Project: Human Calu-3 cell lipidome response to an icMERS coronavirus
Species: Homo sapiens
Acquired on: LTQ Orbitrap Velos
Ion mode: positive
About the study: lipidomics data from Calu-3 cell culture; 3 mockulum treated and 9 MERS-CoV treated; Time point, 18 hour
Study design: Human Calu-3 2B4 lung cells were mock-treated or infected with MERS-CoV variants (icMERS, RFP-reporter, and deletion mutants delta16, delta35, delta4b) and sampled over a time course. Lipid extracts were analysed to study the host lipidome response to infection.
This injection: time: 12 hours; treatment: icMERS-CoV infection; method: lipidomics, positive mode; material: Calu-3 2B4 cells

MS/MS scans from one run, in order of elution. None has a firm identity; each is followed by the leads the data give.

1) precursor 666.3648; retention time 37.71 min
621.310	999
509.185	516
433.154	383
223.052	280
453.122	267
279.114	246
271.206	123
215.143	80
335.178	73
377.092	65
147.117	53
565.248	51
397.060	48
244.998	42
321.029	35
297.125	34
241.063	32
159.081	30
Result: Losses from the precursor: C2H7N to 621.310. By mass alone: 147.117 C11H15+. Ranked ion formulas (unconfirmed): C35H58NO7P2+, score 0.18. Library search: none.

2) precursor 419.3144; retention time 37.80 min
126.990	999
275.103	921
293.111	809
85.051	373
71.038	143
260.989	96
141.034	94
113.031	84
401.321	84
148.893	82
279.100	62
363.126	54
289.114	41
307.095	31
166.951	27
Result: Composition C26H43O4+; not identified further. This scan alone may not settle the call. Much of the strong signal is not assigned to this ion.

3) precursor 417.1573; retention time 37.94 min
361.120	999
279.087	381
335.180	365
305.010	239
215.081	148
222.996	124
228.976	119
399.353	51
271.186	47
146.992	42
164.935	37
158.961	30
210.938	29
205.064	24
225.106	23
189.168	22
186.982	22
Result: Best ion formula, uncertain: C19H31O6P2+. This scan alone may not settle the call.

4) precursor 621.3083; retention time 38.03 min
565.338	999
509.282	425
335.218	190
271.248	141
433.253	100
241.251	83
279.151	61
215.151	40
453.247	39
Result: Composition C33H51O7P2+; not identified further. This scan alone may not settle the call. Much of the strong signal is not assigned to this ion.

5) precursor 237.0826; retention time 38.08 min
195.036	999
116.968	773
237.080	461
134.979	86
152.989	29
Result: Reads as calcium adduct ion (CaC8H21O3S+).

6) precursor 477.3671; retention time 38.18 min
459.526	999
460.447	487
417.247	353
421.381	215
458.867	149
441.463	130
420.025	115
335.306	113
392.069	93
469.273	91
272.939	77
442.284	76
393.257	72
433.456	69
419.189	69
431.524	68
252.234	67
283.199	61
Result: Best ion formula, uncertain: C28H49N2O4+. This scan alone may not settle the call.

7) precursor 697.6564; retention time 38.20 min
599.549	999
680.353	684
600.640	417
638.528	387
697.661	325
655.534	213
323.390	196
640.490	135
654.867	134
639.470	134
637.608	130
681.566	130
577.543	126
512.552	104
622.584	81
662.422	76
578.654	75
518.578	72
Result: Best ion formula, uncertain: C44H86N2NaO2+. Another ion of the same compound would help confirm this. Much of the strong signal is not assigned to this ion.

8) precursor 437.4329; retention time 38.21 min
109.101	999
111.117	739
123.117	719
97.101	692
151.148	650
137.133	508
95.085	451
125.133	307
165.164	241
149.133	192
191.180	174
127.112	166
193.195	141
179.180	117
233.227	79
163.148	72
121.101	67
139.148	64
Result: Ion C29H57O2+, likely [M+H]+ of C29H56O2; structure open.

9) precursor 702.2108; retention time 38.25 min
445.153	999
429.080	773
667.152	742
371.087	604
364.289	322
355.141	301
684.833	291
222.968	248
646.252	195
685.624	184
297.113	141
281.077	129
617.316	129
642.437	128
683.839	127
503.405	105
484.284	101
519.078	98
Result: Likely siloxane background ion. This scan alone may not settle the call.

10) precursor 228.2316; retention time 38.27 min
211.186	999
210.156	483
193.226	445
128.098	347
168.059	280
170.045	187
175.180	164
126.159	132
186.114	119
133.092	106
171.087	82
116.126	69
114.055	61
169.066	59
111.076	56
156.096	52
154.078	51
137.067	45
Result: Best ion formula, uncertain: C14H30NO+. This scan alone may not settle the call. Much of the strong signal is not assigned to this ion.

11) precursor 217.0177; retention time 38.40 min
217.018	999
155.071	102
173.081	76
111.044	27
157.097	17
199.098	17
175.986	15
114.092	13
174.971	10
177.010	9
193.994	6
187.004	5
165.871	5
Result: By mass alone: 111.044 C6H7O2+. No formula scored well. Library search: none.

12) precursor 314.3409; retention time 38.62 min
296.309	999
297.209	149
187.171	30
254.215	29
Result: Best ion formula, uncertain: C20H44NO+. This scan alone may not settle the call.

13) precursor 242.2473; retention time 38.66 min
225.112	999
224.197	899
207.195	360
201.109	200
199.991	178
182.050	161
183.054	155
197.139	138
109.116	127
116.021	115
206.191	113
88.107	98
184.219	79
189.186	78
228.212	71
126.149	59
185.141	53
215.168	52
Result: Best ion formula, uncertain: C15H32NO+. This scan alone may not settle the call. Much of the strong signal is not assigned to this ion.

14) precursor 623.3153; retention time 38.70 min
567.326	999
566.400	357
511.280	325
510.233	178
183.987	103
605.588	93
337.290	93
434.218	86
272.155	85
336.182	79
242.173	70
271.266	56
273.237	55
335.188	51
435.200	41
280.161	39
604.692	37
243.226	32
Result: Best ion formula, uncertain: C33H51O7P2+. What was isolated is the M+2 isotope of that ion.

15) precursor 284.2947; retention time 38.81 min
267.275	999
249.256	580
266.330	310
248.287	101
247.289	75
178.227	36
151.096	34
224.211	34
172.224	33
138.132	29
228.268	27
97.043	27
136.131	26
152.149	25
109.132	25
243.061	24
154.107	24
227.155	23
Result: Best ion formula, uncertain: C18H38NO+. This scan alone may not settle the call. Much of the strong signal is not assigned to this ion.
